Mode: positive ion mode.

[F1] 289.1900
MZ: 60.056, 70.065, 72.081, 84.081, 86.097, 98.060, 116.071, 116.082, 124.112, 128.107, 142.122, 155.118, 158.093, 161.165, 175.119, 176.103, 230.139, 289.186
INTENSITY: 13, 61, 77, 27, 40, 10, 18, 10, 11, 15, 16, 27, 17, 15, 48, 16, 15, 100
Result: Low-mass fragments fit 161.165 C8H21N2O+, 155.118 C8H15N2O+, 124.112 C8H14N+, 116.071 C5H10NO2+, 86.097 C5H12N+, 84.081 C5H10N+, 72.081 C4H10N+, 70.065 C4H8N+. RT 73 s.

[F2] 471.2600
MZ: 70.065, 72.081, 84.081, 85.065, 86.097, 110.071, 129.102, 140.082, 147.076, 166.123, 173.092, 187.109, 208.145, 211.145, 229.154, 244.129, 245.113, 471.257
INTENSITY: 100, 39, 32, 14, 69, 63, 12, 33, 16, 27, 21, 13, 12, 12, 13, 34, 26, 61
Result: Low-mass fragments fit 173.092 C7H13N2O3+, 166.123 C10H16NO+, 147.076 C5H11N2O3+, 129.102 C6H13N2O+, 110.071 C5H8N3+, 86.097 C5H12N+, 85.065 C5H9O+, 84.081 C5H10N+, 72.081 C4H10N+, 70.065 C4H8N+. Tentative formulas, best first: C25H35N4O5+ (score 0.15, explains 100%). RT 99 s.

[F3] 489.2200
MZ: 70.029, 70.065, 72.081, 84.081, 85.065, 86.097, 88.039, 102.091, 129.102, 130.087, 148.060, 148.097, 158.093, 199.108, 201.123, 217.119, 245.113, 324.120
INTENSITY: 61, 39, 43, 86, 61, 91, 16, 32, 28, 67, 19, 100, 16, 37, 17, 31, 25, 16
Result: Low-mass fragments fit 148.097 C6H14NO3+, 130.087 C6H12NO2+, 88.039 C3H6NO2+, 86.097 C5H12N+, 85.065 C5H9O+, 84.081 C5H10N+, 72.081 C4H10N+, 70.065 C4H8N+, 70.029 C3H4NO+. RT 74 s.

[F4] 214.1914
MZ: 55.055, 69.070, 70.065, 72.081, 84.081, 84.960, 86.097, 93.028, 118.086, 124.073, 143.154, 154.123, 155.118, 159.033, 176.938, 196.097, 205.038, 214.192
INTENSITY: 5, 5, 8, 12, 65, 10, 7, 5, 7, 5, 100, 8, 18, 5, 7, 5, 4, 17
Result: Tentative composition C11H24N3O+. RT 76 s.
Peak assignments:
55.055 C4H7+ loss of C7H17N3O
69.070 C5H9+ loss of C6H15N3O
70.065 C4H8N+ loss of C7H16N2O
72.081 C4H10N+ loss of C7H14N2O
84.081 C5H10N+ loss of C6H14N2O
86.097 C5H12N+ loss of C6H12N2O
143.154 C8H19N2+ loss of C3H5NO
154.123 C9H16NO+ loss of C2H8N2
155.118 C8H15N2O+ loss of C3H9N
214.192 precursor

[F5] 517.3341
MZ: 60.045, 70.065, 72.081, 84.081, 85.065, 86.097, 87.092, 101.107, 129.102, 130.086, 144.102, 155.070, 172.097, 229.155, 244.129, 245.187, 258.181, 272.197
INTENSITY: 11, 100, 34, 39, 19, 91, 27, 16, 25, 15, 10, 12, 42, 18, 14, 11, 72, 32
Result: Tentative composition C23H45N6O7+. RT 100 s.
Peak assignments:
60.045 C2H6NO+
70.065 C4H8N+
72.081 C4H10N+
84.081 C5H10N+
85.065 C5H9O+
86.097 C5H12N+
87.092 C4H11N2+
101.107 C5H13N2+
129.102 C6H13N2O+
130.086 C6H12NO2+
144.102 C7H14NO2+
155.070 C8H11O3+
172.097 C8H14NO3+
229.155 C11H21N2O3+
244.129 C10H18N3O4+
245.187 C12H25N2O3+
258.181 C12H24N3O3+
272.197 C13H26N3O3+

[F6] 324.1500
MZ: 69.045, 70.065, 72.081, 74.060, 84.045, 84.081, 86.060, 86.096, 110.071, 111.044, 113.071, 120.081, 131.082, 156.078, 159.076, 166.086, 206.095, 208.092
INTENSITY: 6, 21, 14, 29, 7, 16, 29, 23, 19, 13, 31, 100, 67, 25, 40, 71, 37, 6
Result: Low-mass fragments fit 159.076 C6H11N2O3+, 131.082 C5H11N2O2+, 120.081 C8H10N+, 113.071 C5H9N2O+, 111.044 C6H7O2+, 110.071 C5H8N3+, 86.096 C5H12N+, 86.060 C4H8NO+, 84.081 C5H10N+, 84.045 C4H6NO+, 74.060 C3H8NO+, 72.081 C4H10N+, 70.065 C4H8N+, 69.045 C3H5N2+. RT 72 s.

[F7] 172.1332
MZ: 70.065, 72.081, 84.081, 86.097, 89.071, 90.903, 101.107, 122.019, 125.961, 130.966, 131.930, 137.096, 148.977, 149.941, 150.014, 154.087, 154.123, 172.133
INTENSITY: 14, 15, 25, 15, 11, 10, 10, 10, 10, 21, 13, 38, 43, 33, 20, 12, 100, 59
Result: [M+H]+ of C9H17NO2, probably gabapentin, NCC1(CC(=O)O)CCCCC1. RT 65 s.
Peak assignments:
70.065 C4H8N+ loss of C5H10O2
72.081 C4H10N+ loss of C5H8O2
84.081 C5H10N+ loss of C4H8O2
86.097 C5H12N+ loss of C4H6O2
137.096 C9H13O+ loss of H2O + NH3
154.123 C9H16NO+ loss of H2O
172.133 precursor
Ranked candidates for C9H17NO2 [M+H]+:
79% gabapentin, NCC1(CC(=O)O)CCCCC1
21% not listed

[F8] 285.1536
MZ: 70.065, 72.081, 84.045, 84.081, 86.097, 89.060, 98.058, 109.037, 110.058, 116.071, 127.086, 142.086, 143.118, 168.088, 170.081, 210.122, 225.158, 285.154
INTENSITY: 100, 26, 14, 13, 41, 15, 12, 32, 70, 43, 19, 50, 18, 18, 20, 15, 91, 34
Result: Losses from the precursor: C2H5NO2 to 210.122. Low-mass fragments fit 143.118 C7H15N2O+, 142.086 C7H12NO2+, 116.071 C5H10NO2+, 89.060 C4H9O2+, 86.097 C5H12N+, 84.081 C5H10N+, 84.045 C4H6NO+, 72.081 C4H10N+, 70.065 C4H8N+. RT 85 s.

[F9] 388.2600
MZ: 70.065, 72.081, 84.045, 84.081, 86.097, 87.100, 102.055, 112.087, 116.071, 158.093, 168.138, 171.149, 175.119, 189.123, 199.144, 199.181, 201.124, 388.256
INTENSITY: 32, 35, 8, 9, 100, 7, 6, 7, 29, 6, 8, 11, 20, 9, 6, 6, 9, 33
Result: Low-mass fragments fit 116.071 C5H10NO2+, 112.087 C5H10N3+, 102.055 C4H8NO2+, 86.097 C5H12N+, 84.081 C5H10N+, 84.045 C4H6NO+, 72.081 C4H10N+, 70.065 C4H8N+. Tentative formulas, best first: C22H34N3O3+ (score 0.29, explains 90%). RT 99 s.

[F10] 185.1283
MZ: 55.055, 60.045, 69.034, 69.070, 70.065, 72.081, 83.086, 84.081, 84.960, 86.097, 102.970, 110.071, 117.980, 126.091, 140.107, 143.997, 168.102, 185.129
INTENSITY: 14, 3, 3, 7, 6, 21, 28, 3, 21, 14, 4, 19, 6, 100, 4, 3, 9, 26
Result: Likely formula C9H16N2O2 ([M+H]+, ion C9H17N2O2+). A better scan would help confirm this. RT 92 s.
Peak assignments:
55.055 C4H7+ loss of C5H10N2O2
69.070 C5H9+ loss of C4H8N2O2
70.065 C4H8N+ loss of C5H9NO2
72.081 C4H10N+ loss of C5H7NO2
83.086 C6H11+ loss of C3H6N2O2
86.097 C5H12N+ loss of C4H5NO2
126.091 C7H12NO+ loss of C2H5NO
168.102 C9H14NO2+ loss of NH3
185.129 precursor

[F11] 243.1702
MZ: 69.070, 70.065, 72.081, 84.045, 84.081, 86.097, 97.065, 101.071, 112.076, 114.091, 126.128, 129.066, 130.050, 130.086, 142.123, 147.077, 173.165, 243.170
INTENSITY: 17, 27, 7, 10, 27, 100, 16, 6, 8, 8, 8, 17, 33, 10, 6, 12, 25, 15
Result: Likely formula C12H22N2O3 ([M+H]+, ion C12H23N2O3+). Class: Carboxylic acids and derivatives. RT 93 s.
Peak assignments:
69.070 C5H9+ loss of C7H14N2O3
70.065 C4H8N+ loss of C8H15NO3
72.081 C4H10N+ loss of C8H13NO3
84.045 C4H6NO+ loss of C8H17NO2
84.081 C5H10N+ loss of C7H13NO3
86.097 C5H12N+ loss of C7H11NO3
97.065 C6H9O+ loss of C6H14N2O2
101.071 C4H9N2O+ loss of C8H14O2
112.076 C6H10NO+ loss of C6H13NO2
114.091 C6H12NO+ loss of C6H11NO2
126.128 C8H16N+ loss of C4H7NO3
129.066 C5H9N2O2+ loss of C7H14O
130.050 C5H8NO3+ loss of C7H15N
130.086 C6H12NO2+ loss of C6H11NO
142.123 C8H16NO+ loss of C4H7NO2
147.077 C5H11N2O3+ loss of C7H12
173.165 C9H21N2O+ loss of C3H2O2
243.170 precursor
Ranked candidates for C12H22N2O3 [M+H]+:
11% 6-amino-2-(hex-2-enoylamino)hexanoic acid, CCCC=CC(=O)NC(CCCCN)C(=O)O (in silico)
89% not listed

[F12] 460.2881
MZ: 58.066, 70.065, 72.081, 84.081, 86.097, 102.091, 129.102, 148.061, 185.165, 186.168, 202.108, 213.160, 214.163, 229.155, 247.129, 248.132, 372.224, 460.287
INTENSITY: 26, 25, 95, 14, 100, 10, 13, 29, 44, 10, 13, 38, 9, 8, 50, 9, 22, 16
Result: Low-mass fragments fit 129.102 C6H13N2O+, 102.091 C5H12NO+, 86.097 C5H12N+, 84.081 C5H10N+, 72.081 C4H10N+, 70.065 C4H8N+, 58.066 C3H8N+. RT 95 s.

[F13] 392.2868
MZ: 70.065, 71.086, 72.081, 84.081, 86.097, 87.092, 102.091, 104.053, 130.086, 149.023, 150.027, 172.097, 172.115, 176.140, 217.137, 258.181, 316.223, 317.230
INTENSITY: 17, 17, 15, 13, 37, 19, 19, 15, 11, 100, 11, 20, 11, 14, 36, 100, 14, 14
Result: Low-mass fragments fit 172.097 C8H14NO3+, 130.086 C6H12NO2+, 87.092 C4H11N2+, 86.097 C5H12N+, 84.081 C5H10N+, 72.081 C4H10N+, 71.086 C5H11+, 70.065 C4H8N+. RT 74 s.

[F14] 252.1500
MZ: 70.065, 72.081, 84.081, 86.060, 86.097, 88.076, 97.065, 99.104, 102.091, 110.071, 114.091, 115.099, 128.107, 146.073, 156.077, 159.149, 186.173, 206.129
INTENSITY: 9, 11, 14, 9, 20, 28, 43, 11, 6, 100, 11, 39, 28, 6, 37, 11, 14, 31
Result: Low-mass fragments fit 159.149 C8H19N2O+, 86.097 C5H12N+, 84.081 C5H10N+, 72.081 C4H10N+, 70.065 C4H8N+. RT 69 s.

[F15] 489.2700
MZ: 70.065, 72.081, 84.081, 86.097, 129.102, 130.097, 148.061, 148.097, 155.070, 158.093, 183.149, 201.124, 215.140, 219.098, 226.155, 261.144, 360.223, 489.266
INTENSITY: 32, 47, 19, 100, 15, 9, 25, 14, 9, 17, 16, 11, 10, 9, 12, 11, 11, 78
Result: Low-mass fragments fit 148.097 C6H14NO3+, 129.102 C6H13N2O+, 86.097 C5H12N+, 84.081 C5H10N+, 72.081 C4H10N+, 70.065 C4H8N+. Tentative formulas, best first: C25H37N4O6+ (score 0.09, explains 92%). RT 88 s.

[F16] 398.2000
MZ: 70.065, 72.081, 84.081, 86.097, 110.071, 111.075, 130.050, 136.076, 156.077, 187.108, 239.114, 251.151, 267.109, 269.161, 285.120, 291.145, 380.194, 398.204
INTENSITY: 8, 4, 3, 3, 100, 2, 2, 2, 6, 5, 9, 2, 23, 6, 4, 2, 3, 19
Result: Low-mass fragments fit 110.071 C5H8N3+, 70.065 C4H8N+. RT 86 s.

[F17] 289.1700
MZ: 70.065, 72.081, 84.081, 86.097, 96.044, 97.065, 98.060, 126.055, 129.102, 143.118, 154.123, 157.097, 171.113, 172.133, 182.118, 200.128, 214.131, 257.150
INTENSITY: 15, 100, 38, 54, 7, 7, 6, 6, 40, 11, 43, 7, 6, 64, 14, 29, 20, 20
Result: Low-mass fragments fit 154.123 C9H16NO+, 143.118 C7H15N2O+, 98.060 C5H8NO+, 96.044 C5H6NO+, 86.097 C5H12N+, 84.081 C5H10N+, 72.081 C4H10N+, 70.065 C4H8N+. RT 98 s.

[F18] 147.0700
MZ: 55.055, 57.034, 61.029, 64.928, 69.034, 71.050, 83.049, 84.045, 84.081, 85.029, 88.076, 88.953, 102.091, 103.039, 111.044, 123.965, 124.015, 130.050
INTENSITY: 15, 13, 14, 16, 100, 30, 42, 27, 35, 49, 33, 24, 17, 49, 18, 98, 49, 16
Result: Low-mass fragments fit 88.076 C4H10NO+, 84.081 C5H10N+, 71.050 C4H7O+, 55.055 C4H7+. RT 67 s.

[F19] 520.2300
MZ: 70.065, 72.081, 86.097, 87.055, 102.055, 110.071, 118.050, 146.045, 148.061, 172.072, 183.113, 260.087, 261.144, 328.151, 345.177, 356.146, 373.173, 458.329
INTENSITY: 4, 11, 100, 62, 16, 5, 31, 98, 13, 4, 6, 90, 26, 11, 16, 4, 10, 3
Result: Low-mass fragments fit 118.050 C4H8NO3+, 110.071 C5H8N3+, 102.055 C4H8NO2+, 87.055 C3H7N2O+, 86.097 C5H12N+, 72.081 C4H10N+. RT 64 s.

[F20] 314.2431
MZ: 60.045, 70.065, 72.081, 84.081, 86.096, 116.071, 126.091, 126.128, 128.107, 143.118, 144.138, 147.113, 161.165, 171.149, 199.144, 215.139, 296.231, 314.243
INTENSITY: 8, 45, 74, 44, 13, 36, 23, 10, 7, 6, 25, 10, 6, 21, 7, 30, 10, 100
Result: Tentative composition C16H32N3O3+. RT 69 s.
Peak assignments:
60.045 C2H6NO+
70.065 C4H8N+
72.081 C4H10N+
84.081 C5H10N+
86.096 C5H12N+
116.071 C5H10NO2+ loss of C11H22N2O
126.091 C7H12NO+ loss of C9H20N2O2
126.128 C8H16N+ loss of C8H16N2O3
128.107 C7H14NO+ loss of C9H18N2O2
143.118 C7H15N2O+ loss of C9H17NO2
144.138 C8H18NO+ loss of C8H14N2O2
147.113 C6H15N2O2+ loss of C10H17NO
161.165 C8H21N2O+ loss of C8H11NO2
171.149 C9H19N2O+ loss of C7H13NO2
199.144 C10H19N2O2+ loss of C6H13NO
215.139 C10H19N2O3+ loss of C6H13N
314.243 precursor

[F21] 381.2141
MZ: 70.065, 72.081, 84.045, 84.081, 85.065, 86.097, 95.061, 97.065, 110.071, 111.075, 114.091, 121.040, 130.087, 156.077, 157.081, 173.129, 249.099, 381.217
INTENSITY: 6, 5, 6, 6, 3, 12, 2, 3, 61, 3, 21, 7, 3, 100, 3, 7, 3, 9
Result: Tentative composition C18H29N4O5+. RT 96 s.
Peak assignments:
70.065 C4H8N+
72.081 C4H10N+
84.045 C4H6NO+
84.081 C5H10N+
86.097 C5H12N+
110.071 C5H8N3+
114.091 C6H12NO+
121.040 C6H5N2O+
156.077 C6H10N3O2+
173.129 C8H17N2O2+
381.217 precursor

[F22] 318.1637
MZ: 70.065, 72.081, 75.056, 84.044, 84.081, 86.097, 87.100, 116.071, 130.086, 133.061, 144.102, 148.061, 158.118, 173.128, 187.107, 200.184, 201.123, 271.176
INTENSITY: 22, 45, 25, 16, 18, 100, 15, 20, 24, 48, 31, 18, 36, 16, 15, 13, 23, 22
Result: Low-mass fragments fit 158.118 C8H16NO2+, 144.102 C7H14NO2+, 116.071 C5H10NO2+, 86.097 C5H12N+, 84.081 C5H10N+, 84.044 C4H6NO+, 75.056 C2H7N2O+, 72.081 C4H10N+, 70.065 C4H8N+. RT 75 s.

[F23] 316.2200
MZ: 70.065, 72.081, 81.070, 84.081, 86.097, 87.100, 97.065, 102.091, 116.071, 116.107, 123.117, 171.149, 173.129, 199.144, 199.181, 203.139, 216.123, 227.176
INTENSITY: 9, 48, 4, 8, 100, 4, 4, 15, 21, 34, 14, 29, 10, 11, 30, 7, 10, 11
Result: Likely formula C15H29N3O4 ([M+H]+, ion C15H30N3O4+). RT 89 s.
Peak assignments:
70.065 C4H8N+
72.081 C4H10N+
84.081 C5H10N+
86.097 C5H12N+
97.065 C6H9O+
102.091 C5H12NO+
116.071 C5H10NO2+
116.107 C6H14NO+
123.117 C9H15+ loss of C6H15N3O4
171.149 C9H19N2O+ loss of C6H11NO3
173.129 C8H17N2O2+ loss of C7H13NO2
199.144 C10H19N2O2+ loss of C5H11NO2
199.181 C11H23N2O+ loss of C4H7NO3
203.139 C9H19N2O3+ loss of C6H11NO
216.123 C10H18NO4+ loss of C5H12N2
227.176 C12H23N2O2+ loss of C3H7NO2
Ranked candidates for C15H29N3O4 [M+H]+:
9% Ile-Ile-Ala, CCC(C)C(N)C(=O)NC(C(=O)NC(C)C(=O)O)C(C)CC
9% Leu-Ile-Ala, CCC(C)C(NC(=O)C(N)CC(C)C)C(=O)NC(C)C(=O)O
4% Ile-Leu-Ala, CCC(C)C(N)C(=O)NC(CC(C)C)C(=O)NC(C)C(=O)O
78% not listed

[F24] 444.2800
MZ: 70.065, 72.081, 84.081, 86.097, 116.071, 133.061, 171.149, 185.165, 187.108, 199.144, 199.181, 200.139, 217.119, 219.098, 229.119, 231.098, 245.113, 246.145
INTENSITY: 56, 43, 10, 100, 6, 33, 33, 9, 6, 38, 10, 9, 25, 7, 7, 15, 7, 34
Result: Tentative composition C20H38N5O6+. RT 84 s.
Peak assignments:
70.065 C4H8N+
72.081 C4H10N+
84.081 C5H10N+
86.097 C5H12N+
116.071 C5H10NO2+
133.061 C4H9N2O3+
171.149 C9H19N2O+
185.165 C10H21N2O+
187.108 C8H15N2O3+
199.144 C10H19N2O2+
199.181 C11H23N2O+
200.139 C9H18N3O2+
217.119 C9H17N2O4+
219.098 C8H15N2O5+
229.119 C10H17N2O4+
231.098 C9H15N2O5+
245.113 C10H17N2O5+ loss of C10H21N3O
246.145 C10H20N3O4+ loss of C10H18N2O2
Ranked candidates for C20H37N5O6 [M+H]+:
33% CCC(C)C(NC(=O)C(NC(=O)C(N)C(C)C)C(C)C)C(=O)NC(CC(N)=O)C(=O)O
67% not listed

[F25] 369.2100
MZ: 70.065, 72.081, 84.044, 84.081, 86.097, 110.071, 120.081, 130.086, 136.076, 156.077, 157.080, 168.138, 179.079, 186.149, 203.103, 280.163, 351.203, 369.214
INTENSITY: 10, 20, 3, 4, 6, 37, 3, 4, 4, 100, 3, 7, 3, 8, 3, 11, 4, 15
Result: Low-mass fragments fit 156.077 C6H10N3O2+, 110.071 C5H8N3+, 86.097 C5H12N+, 72.081 C4H10N+, 70.065 C4H8N+. RT 90 s.

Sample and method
Source given for the study: environmental samples
Mass spectrometer: Q Exactive
Preparation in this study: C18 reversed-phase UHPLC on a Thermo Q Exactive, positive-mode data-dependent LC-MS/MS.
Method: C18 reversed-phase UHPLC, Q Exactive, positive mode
Dataset: EMP 500 Metabolomics
Keywords: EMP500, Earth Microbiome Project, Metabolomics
